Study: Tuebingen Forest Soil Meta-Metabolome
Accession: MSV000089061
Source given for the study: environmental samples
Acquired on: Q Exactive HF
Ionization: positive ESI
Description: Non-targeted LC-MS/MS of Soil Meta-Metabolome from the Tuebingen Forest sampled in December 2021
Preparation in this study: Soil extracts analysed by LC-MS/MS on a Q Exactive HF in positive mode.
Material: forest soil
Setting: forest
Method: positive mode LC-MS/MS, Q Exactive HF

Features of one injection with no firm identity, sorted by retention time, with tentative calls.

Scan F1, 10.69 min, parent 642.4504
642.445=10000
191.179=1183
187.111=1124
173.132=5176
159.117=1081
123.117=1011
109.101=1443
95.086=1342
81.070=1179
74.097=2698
Small ions: 109.101 C8H13+, 95.086 C7H11+, 81.070 C6H9+, 74.097 C4H12N+.

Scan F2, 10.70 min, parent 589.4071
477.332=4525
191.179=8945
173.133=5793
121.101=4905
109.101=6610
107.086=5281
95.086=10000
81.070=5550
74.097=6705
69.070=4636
Small ions: 109.101 C8H13+, 107.086 C8H11+, 95.086 C7H11+, 81.070 C6H9+.

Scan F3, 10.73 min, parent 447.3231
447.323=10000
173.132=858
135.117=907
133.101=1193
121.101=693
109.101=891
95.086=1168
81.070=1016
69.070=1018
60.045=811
Small ions: 109.101 C8H13+, 95.086 C7H11+, 81.070 C6H9+.

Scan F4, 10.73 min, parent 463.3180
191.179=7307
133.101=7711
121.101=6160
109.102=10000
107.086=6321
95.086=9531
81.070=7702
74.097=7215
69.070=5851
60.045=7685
Small ions: 109.102 C8H13+, 107.086 C8H11+, 95.086 C7H11+, 81.070 C6H9+.

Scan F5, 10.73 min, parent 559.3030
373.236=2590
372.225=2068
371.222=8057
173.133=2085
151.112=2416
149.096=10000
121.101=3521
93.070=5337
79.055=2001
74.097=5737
Small ions: 151.112 C10H15O+, 149.096 C10H13O+, 93.070 C7H9+.

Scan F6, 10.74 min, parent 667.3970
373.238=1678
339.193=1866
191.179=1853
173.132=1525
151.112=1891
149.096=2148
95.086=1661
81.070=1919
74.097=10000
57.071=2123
Small ions: 151.112 C10H15O+, 149.096 C10H13O+, 95.086 C7H11+, 81.070 C6H9+.

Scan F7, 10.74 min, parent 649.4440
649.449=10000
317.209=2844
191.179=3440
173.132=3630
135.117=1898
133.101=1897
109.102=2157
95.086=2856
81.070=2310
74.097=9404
Small ions: 109.102 C8H13+, 95.086 C7H11+, 81.070 C6H9+.

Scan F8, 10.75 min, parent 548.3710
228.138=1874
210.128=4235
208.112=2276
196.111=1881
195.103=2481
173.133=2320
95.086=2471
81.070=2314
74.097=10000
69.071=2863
Small ions: 95.086 C7H11+.

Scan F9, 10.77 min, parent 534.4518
178.058=2742
177.055=5244 [C10H9O3+]
173.133=1385
146.032=1024
145.028=2330 [C9H5O2+]
109.101=936 [C8H13+]
95.086=971 [C7H11+]
81.070=783 [C6H9+]
74.097=10000 [C4H12N+]
57.071=1262 [C4H9+]
Ion formula probably C33H60NO4+. This ion alone may not settle the call.

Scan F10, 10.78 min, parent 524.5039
191.179=204
121.101=218
109.101=252
95.086=320
89.060=344
81.070=261
75.100=414
74.097=10000
57.071=1025 [C4H9+]
Ion formula probably C33H66NO3+.

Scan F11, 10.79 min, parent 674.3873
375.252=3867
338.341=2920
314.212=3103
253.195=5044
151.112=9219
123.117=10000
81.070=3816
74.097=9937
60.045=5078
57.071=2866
Small ions: 151.112 C10H15O+, 81.070 C6H9+.

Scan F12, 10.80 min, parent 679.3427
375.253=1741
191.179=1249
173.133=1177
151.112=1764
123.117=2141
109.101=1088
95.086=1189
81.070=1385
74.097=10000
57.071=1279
Small ions: 151.112 C10H15O+, 109.101 C8H13+, 95.086 C7H11+.

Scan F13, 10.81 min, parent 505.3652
505.365=10000 [C32H50NaO3+ precursor]
231.211=616 [C17H27+]
121.102=475
109.101=643 [C8H13+]
95.086=764 [C7H11+]
83.086=484 [C6H11+]
81.070=592 [C6H9+]
74.097=2510
69.070=554 [C5H9+]
57.071=674 [C4H9+]
C32H50NaO3+; most likely C32H50O3 as [M+Na]+. No structure assigned. This ion alone may not settle the call.

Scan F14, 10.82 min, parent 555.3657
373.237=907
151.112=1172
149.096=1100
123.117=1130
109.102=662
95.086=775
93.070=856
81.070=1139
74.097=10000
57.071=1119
Small ions: 151.112 C10H15O+, 149.096 C10H13O+, 109.102 C8H13+, 95.086 C7H11+, 93.070 C7H9+.

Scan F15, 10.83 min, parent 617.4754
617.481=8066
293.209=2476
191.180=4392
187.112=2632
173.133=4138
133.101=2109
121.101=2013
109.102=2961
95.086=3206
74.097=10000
Small ions: 109.102 C8H13+, 95.086 C7H11+.
